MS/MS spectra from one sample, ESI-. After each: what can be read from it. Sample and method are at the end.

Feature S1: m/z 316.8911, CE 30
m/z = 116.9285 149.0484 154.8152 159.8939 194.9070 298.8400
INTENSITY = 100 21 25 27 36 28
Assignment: Likely inorganic or metal-containing ion. Estimated probability 0.80. tR 0.6 min.

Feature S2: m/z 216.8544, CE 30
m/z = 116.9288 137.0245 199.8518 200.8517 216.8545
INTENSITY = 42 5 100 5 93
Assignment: Likely inorganic or metal-containing ion. Estimated probability 0.80. tR 0.6 min.

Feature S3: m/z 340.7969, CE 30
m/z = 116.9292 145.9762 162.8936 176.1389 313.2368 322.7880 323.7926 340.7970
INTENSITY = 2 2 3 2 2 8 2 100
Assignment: Likely inorganic or metal-containing ion. Estimated probability 0.80. tR 0.6 min.

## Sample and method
Acquired on: Thermo Orbitrap Exploris 120
Preparation in this study: Milk culture extracted with methanol and methyl tert-butyl ether, filtered 0.22 um; reversed-phase UHPLC (HSS T3) on Orbitrap, full scan m/z 70-1050, positive and negative ESI; Compound Discoverer.
This injection: method: negative ion mode; group: thermophile; material: sterilized milk culture; strain: isolate DR1; treatment: thermophilic isolate inoculated, 55 C for 48 hours
Data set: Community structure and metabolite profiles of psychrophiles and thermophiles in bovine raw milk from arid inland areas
